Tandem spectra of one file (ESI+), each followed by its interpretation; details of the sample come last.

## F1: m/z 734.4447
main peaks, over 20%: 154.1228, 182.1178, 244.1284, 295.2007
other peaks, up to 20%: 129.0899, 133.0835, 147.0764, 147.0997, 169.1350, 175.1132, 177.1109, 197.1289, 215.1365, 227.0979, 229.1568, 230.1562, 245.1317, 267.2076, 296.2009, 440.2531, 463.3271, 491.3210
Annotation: C36H60N7O9+; most likely C36H59N7O9 as [M+H]+. No structure assigned. Eluted at 400 s.
Fragment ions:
  147.0764 C5H11N2O3+
  154.1228 C9H16NO+
  182.1178 C10H16NO2+
  197.1289 C10H17N2O2+
  227.0979 C5H15N4O6+
  229.1568 C14H19N3+•
  244.1284 C10H18N3O4+
  267.2076 C15H27N2O2+
  296.2009 C20H26NO+

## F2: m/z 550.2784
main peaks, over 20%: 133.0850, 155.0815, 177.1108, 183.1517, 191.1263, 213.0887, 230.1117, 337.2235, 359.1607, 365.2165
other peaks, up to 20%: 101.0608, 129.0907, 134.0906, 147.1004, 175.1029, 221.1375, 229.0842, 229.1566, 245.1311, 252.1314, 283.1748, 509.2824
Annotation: By mass alone: 155.0815 C7H11N2O2+. Eluted at 401 s.

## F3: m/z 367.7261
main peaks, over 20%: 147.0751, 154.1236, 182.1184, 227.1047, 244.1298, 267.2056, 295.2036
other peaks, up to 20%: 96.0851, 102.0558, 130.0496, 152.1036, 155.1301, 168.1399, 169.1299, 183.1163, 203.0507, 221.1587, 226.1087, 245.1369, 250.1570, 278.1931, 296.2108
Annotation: By mass alone: 130.0496 C5H8NO3+. Eluted at 399 s.

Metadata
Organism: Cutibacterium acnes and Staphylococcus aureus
Mass spectrometer: maXis
Preparation in this study: XAD16 resin extracted with methanol, freeze-dried and resuspended; UPLC (Kinetex C18 50x2.1 mm) with maXis Q-TOF, ESI positive, MS/MS.
Sample: method: C18 reversed phase, maXis Q-TOF, ESI positive; material: culture XAD16 extract; setting: anaerobic; medium: BHI with XAD16; treatment: coculture; extract: methanol-water (4:1); strain: KPA171202 and JE2
Study: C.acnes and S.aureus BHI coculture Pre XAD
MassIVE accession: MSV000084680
